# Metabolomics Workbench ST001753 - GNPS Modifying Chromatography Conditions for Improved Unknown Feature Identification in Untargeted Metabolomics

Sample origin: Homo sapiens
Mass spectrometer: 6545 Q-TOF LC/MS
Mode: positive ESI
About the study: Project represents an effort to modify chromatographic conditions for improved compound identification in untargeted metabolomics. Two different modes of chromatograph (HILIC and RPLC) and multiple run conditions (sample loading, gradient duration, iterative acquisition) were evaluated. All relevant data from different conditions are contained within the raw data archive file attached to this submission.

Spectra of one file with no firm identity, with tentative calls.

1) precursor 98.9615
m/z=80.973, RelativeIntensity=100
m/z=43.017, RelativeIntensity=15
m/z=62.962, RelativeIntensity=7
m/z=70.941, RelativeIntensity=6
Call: Likely inorganic or metal-containing ion. Confidence 0.80.

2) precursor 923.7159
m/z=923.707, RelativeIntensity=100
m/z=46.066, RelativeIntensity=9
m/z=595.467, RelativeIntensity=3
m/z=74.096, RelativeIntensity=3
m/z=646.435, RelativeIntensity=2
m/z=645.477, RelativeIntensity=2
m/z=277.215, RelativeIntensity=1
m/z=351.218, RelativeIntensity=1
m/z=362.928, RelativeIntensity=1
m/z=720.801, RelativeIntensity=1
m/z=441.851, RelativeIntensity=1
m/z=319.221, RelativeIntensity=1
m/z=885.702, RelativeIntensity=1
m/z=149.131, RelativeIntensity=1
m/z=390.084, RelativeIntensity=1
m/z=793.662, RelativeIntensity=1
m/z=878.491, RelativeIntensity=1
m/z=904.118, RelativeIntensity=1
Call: Fragments with one fitting formula: 74.096 C4H12N+, 46.066 C2H8N+.

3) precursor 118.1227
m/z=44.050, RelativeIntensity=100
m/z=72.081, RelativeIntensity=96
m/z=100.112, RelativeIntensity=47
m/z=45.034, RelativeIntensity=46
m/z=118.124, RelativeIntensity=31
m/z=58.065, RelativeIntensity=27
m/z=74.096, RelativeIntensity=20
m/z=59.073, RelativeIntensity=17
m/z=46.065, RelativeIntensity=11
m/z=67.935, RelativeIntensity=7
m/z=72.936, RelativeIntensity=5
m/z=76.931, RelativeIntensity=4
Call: Likely N,N-Diethylethanolamine, CCN(CC)CCO (C6H15NO, [M+H]+). Likely class: Organonitrogen compounds. Confidence 0.78.
Ranked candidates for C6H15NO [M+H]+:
  78% N,N-Diethylethanolamine, CCN(CC)CCO
  22% none of these
Annotated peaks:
  44.050 C2H6N+ loss of C4H10O
  45.034 C2H5O+ loss of C4H11N
  46.065 C2H8N+ loss of C4H8O
  58.065 C3H8N+ loss of C3H8O
  72.081 C4H10N+ loss of C2H6O
  74.096 C4H12N+ loss of C2H4O
  100.112 C6H14N+ loss of H2O
